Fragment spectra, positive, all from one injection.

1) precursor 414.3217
Small, 0-10%: 139.075 [C8H11O2+]; 177.112; 227.127 [C12H19O4+]; 247.205; 396.293; 407.998
Large, 10-100%: 71.085 [C5H11+]; 85.101 [C6H13+]; 89.059; 121.064 [C8H9O+]; 133.085; 147.080 [C10H11O+]; 165.091 [C10H13O2+]; 183.101 [C10H15O3+]; 209.117 [C12H17O3+]; 271.153 [C14H23O5+]; 291.231; 302.246 [C20H32NO+]
-> Likely formula C23H40O5 ([M+NH4]+, ion C23H44NO5+). RT 597 s.
Ranked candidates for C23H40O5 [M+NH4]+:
CCCCCCC(C)(C)c1ccc(OCCOCCOCCOCCO)cc1, p=0.30
not listed, p=0.70

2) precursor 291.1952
Large, 10-100%: 249.184 [C16H25O2+ (loss of C2H2O)]; 250.188; 291.195 [C18H27O3+ (precursor)]
-> Likely formula C18H26O3 ([M+H]+, ion C18H27O3+). A better scan would help confirm this. RT 607 s.

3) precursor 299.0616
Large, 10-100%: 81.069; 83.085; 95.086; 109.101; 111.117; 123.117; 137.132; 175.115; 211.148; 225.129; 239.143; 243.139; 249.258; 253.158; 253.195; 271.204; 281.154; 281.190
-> By mass alone: 95.086 C7H11+, 83.085 C6H11+, 81.069 C6H9+. RT 614 s.

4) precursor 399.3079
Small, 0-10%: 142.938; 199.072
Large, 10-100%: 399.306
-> Composition C21H44NaO5+; not identified further. Another ion of the same compound would help confirm this. RT 623 s.

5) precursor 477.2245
Small, 0-10%: 69.069 [C5H9+]; 171.005; 390.174
Large, 10-100%: 111.116 [C8H15+]; 279.062 [C15H12NaO4+]; 280.065; 389.171 [C23H26NaO4+ (loss of C4H8O2)]; 477.223 [C27H34NaO6+ (precursor)]
-> [M+Na]+ of C27H34O6; a weak lead is CC(C)C(=O)OCC(C)(C)C(OC(=O)c1ccccc1C(=O)OCc1ccccc1)C(C)C or something close to it. Likely class: Benzene and substituted derivatives. RT 624 s.
Ranked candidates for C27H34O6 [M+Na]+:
CC(C)C(=O)OCC(C)(C)C(OC(=O)c1ccccc1C(=O)OCc1ccccc1)C(C)C, p=0.56
CCCC(=O)OCC(C)(C)C(OC(=O)c1ccccc1C(=O)OCc1ccccc1)C(C)C, p=0.08
CC(C)C(=O)OC(C(C)C)C(C)(C)COC(=O)c1ccccc1C(=O)OCc1ccccc1 (in silico), p=0.03
not listed, p=0.33

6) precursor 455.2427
Large, 10-100%: 81.069 [C6H9+]; 83.085 [C6H11+]; 95.085 [C7H11+]; 97.100 [C7H13+]; 105.069 [C8H9+]; 109.100 [C8H13+]; 119.085 [C9H11+]; 123.116 [C9H15+]; 125.095 [C8H13O+]; 127.074 [C7H11O2+]; 129.054 [C6H9O3+]; 133.100 [C10H13+]; 135.080 [C9H11O+]; 149.131 [C11H17+]; 161.080 [C7H13O4+]; 217.085 [C13H13O3+]; 245.225 [C18H29+]; 398.919
-> Ion formula probably C27H35O6+. RT 625 s.

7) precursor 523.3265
Small, 0-10%: 127.075 [C7H11O2+]; 401.231; 405.240 [C27H33O3+]; 419.254
Large, 10-100%: 109.101 [C8H13+]; 155.070 [C8H11O3+]; 229.003; 245.152 [C16H21O2+]; 299.200 [C20H27O2+]; 327.195; 365.209; 371.222; 383.221; 423.255; 427.283 [C27H39O4+ (loss of C2H8O4)]; 437.267 [C28H37O4+ (loss of CH10O4)]; 455.278 [C28H39O5+ (loss of CH8O3)]; 473.289 [C28H41O6+ (loss of CH6O2)]
-> Likely formula C29H46O8 ([M+H]+, ion C29H47O8+). RT 628 s.

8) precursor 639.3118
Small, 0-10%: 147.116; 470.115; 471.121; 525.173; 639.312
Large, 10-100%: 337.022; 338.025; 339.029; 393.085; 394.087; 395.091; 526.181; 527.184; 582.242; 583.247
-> Ion formula probably C33H51O8P2+. What was isolated is the M+2 isotope of that ion. RT 630 s.

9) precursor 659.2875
Large, 10-100%: 68.019; 74.040; 81.001; 89.059; 109.064 [C7H9O+]; 119.085 [C9H11+]; 120.933; 133.085; 162.873; 312.005; 337.743; 368.746; 409.329 [C25H45O4+]; 522.864
-> [M+Na]+ of C33H50O8P2; best candidate, uncertain: CC(C)(C)c1ccc(OP2(=O)OCC3(CO2)COP(=O)(Oc2ccc(C(C)(C)C)cc2C(C)(C)C)OC3)c(C(C)(C)C)c1. Another ion of the same compound would help confirm this. RT 630 s.

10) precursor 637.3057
Small, 0-10%: 56.921; 94.127; 147.116 [C11H15+]; 154.865; 178.855; 216.255; 239.047; 245.914; 332.040; 367.214 [C17H37O4P2+]; 589.625; 614.219
Large, 10-100%: 184.073 [C9H12O4+•]; 337.022 [C11H15O8P2+]; 393.085 [C15H23O8P2+]; 469.115 [C21H27O8P2+]; 525.177 [C25H35O8P2+]; 581.240 [C29H43O8P2+ (loss of C4H8)]
-> [M+H]+ of C33H50O8P2; best candidate, uncertain: CC(C)(C)c1ccc(OP2(=O)OCC3(CO2)COP(=O)(Oc2ccc(C(C)(C)C)cc2C(C)(C)C)OC3)c(C(C)(C)C)c1. RT 632 s.
Ranked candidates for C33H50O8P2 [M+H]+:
CC(C)(C)c1ccc(OP2(=O)OCC3(CO2)COP(=O)(Oc2ccc(C(C)(C)C)cc2C(C)(C)C)OC3)c(C(C)(C)C)c1, p=0.63
not listed, p=0.37

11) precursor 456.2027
Small, 0-10%: 116.052 [C5H10NS+]; 117.054; 163.111 [C11H15O+]; 191.106 [C12H15O2+]; 219.173 [C15H23O+]; 371.158; 456.201 [C26H34NO2S2+ (precursor)]
Large, 10-100%: 115.038; 150.040 [C5H12NS2+]; 156.138 [C9H18NO+]; 205.158 [C14H21O+]; 219.100; 251.126; 279.194; 289.215 [C19H29O2+]
-> Ion formula probably C26H34NO2S2+. A better scan would help confirm this. RT 632 s.

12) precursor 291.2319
Small, 0-10%: 249.184 [C16H25O2+ (loss of C3H6)]
Large, 10-100%: 179.106 [C11H15O2+]; 235.168 [C15H23O2+ (loss of C4H8)]; 291.231 [C19H31O2+ (precursor)]
-> Likely formula C19H30O2 ([M+H]+, ion C19H31O2+). RT 635 s.

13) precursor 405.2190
Small, 0-10%: 71.085 [C5H11+]
Large, 10-100%: 265.062 [C13H14O4P+]; 266.065; 335.140 [C18H24O4P+ (loss of C5H10)]; 336.143; 405.218 [C23H34O4P+ (precursor)]
-> Likely formula C23H33O4P ([M+H]+, ion C23H34O4P+). Likely class: Organic phosphoric acids and derivatives. RT 636 s.
Ranked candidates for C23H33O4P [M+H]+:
CCC(C)(C)c1ccc(OP(=O)(OC)Oc2ccc(C(C)(C)CC)cc2)cc1 (in silico), p=0.17
not listed, p=0.83

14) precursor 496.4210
Small, 0-10%: 57.070 [C4H9+]; 107.070 [C4H11O3+]; 130.085; 195.122 [C8H19O5+]; 239.147 [C10H23O6+]
Large, 10-100%: 71.085 [C5H11+]; 85.101 [C6H13+]; 89.059; 133.085; 177.111; 283.174 [C12H27O7+]
-> Likely formula C26H54O7 ([M+NH4]+, ion C26H58NO7+). RT 642 s.
Ranked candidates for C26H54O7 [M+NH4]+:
3,6,9,12,15,18-Hexaoxadotriacontan-1-ol, CCCCCCCCCCCCCCOCCOCCOCCOCCOCCOCCO, p=0.30
CCCCCCCCCCCCC(C)OCCOCCOCCOCCOCCOCCO (in silico), p=0.07
not listed, p=0.63

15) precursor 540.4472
Small, 0-10%: 71.085 [C5H11+]; 85.101 [C6H13+]; 107.070 [C4H11O3+]; 239.148 [C10H23O6+]; 283.173
Large, 10-100%: 89.059; 133.085; 177.112; 327.200 [C14H31O8+]
-> [M+NH4]+ of C28H58O8; a weak lead is CCCCCCCCCCCCCCOCCOCCOCCOCCOCCOCCOCCO or something close to it. Likely class: Organooxygen compounds. RT 642 s.
Ranked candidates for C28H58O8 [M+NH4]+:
CCCCCCCCCCCCCCOCCOCCOCCOCCOCCOCCOCCO, p=0.59
not listed, p=0.41

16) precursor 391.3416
Small, 0-10%: 57.070 [C4H9+]; 130.086; 177.112; 251.046
Large, 10-100%: 71.085 [C5H11+]; 85.101 [C6H13+]; 89.059; 107.070 [C4H11O3+]; 133.085; 151.096 [C6H15O4+]; 195.122 [C8H19O5+]
-> [M+H]+ of C22H46O5; a weak lead is 2-[2-[2-(2-tetradecoxyethoxy)ethoxy]ethoxy]ethanol, CCCCCCCCCCCCCCOCCOCCOCCOCCO or something close to it. Likely class: Organooxygen compounds. RT 643 s.
Ranked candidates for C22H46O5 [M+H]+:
2-[2-[2-(2-tetradecoxyethoxy)ethoxy]ethoxy]ethanol, CCCCCCCCCCCCCCOCCOCCOCCOCCO, p=0.65
not listed, p=0.35

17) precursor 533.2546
Small, 0-10%: 237.112 [C14H13N4+]; 505.260
Large, 10-100%: 515.243 [C33H31N4O2+ (loss of H2O)]; 516.246; 533.253 [C33H33N4O3+ (precursor)]
-> Ion formula probably C33H33N4O3+. RT 647 s.

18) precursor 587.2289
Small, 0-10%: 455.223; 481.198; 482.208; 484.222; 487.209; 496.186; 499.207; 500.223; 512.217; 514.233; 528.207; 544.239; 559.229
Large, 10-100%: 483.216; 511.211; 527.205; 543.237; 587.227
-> Mass differences fit CO2 to 543.237, C2H4O2 to 527.205. RT 649 s.

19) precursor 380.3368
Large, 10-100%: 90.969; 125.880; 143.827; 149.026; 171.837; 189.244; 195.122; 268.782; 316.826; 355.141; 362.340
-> Composition C20H46NO5+; not identified further. A better scan would help confirm this. RT 653 s.

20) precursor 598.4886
Small, 0-10%: 57.070 [C4H9+]; 73.064 [C4H9O+]; 87.044 [C4H7O2+]; 97.101 [C7H13+]; 99.116 [C7H15+]; 107.070 [C4H11O3+]; 111.116 [C8H15+]; 117.090 [C6H13O2+]; 130.086
Large, 10-100%: 71.085 [C5H11+]; 85.101 [C6H13+]; 89.059; 133.086; 177.111
-> [M+NH4]+ of C31H64O9; a weak lead is CCCCCCCCCCCCCCCOCCOCCOCCOCCOCCOCCOCCOCCO or something close to it. Likely class: Organooxygen compounds. RT 654 s.
Ranked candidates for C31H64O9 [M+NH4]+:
CCCCCCCCCCCCCCCOCCOCCOCCOCCOCCOCCOCCOCCO, p=0.63
not listed, p=0.37

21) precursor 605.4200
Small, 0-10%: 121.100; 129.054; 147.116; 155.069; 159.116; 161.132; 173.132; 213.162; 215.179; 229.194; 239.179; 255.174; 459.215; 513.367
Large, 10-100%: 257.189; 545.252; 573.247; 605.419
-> By mass alone: 173.132 C13H17+, 161.132 C12H17+, 159.116 C12H15+, 129.054 C6H9O3+. RT 656 s.

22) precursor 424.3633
Small, 0-10%: 57.070 [C4H9+]; 62.948; 71.054; 131.982; 177.884; 195.122 [C8H19O5+]; 272.766; 294.793; 406.379
Large, 10-100%: 71.085 [C5H11+]; 85.101 [C6H13+]; 89.059; 107.070 [C4H11O3+]; 110.960; 133.085; 151.097; 177.111; 239.149 [C10H23O6+]
-> Likely Laureth-5, CCCCCCCCCCCCOCCOCCOCCOCCOCCO or a close isomer (C22H46O6, [M+NH4]+). Likely class: Organooxygen compounds. RT 658 s.
Ranked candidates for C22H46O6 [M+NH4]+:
Laureth-5, CCCCCCCCCCCCOCCOCCOCCOCCOCCO, p=0.23
CCCCCCCCCCC(C)OCCOCCOCCOCCOCCO, p=0.17
CCCCCCCCCC(CC)OCCOCCOCCOCCOCCO, p=0.09
CCCCCCCC(CCCC)OCCOCCOCCOCCOCCO, p=0.04
not listed, p=0.47

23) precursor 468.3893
Small, 0-10%: 57.070 [C4H9+]; 97.101 [C7H13+]; 107.070 [C4H11O3+]; 130.086; 195.122 [C8H19O5+]; 239.149 [C10H23O6+]; 257.247 [C16H33O2+]; 328.081; 398.158
Large, 10-100%: 71.085 [C5H11+]; 85.101 [C6H13+]; 89.059; 133.086; 177.112; 283.174 [C12H27O7+]
-> [M+NH4]+ of C24H50O7; a weak lead is Hexaethylene glycol monododecyl ether, CCCCCCCCCCCCOCCOCCOCCOCCOCCOCCO or something close to it. Likely class: Organooxygen compounds. RT 660 s.
Ranked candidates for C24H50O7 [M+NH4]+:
Hexaethylene glycol monododecyl ether, CCCCCCCCCCCCOCCOCCOCCOCCOCCOCCO, p=0.56
not listed, p=0.44

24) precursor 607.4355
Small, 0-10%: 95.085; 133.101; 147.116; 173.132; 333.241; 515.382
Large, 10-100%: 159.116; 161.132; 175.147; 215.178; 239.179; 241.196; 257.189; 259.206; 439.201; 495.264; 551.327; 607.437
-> Ion formula probably C39H59O5+. A better scan would help confirm this. RT 661 s.

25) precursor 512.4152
Small, 0-10%: 57.069 [C4H9+]; 73.064 [C4H9O+]; 97.101 [C7H13+]; 107.070 [C4H11O3+]; 117.091 [C6H13O2+]; 327.200 [C14H31O8+]
Large, 10-100%: 71.085 [C5H11+]; 85.101 [C6H13+]; 89.059 [C4H9O2+]; 133.085 [C6H13O3+]; 177.111 [C8H17O4+]
-> [M+NH4]+ of C26H54O8; a weak lead is Dodecylheptaglycol, CCCCCCCCCCCCOCCOCCOCCOCCOCCOCCOCCO or something close to it. Likely class: Organooxygen compounds. RT 662 s.
Ranked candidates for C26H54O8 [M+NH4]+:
Dodecylheptaglycol, CCCCCCCCCCCCOCCOCCOCCOCCOCCOCCOCCO, p=0.69
not listed, p=0.31

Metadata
Source given for the study: environmental samples
Instrument: LTQ Orbitrap Elite
Preparation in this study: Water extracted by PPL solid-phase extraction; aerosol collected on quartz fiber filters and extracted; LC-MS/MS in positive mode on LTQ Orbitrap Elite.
Sample metadata: extract: PPL solid-phase extraction; method: LC-MS/MS positive mode, LTQ Orbitrap Elite; latitude and longitude as deposited: 32.87 N, 117.26 W; material: seawater or river water; setting: pier ocean water
Title: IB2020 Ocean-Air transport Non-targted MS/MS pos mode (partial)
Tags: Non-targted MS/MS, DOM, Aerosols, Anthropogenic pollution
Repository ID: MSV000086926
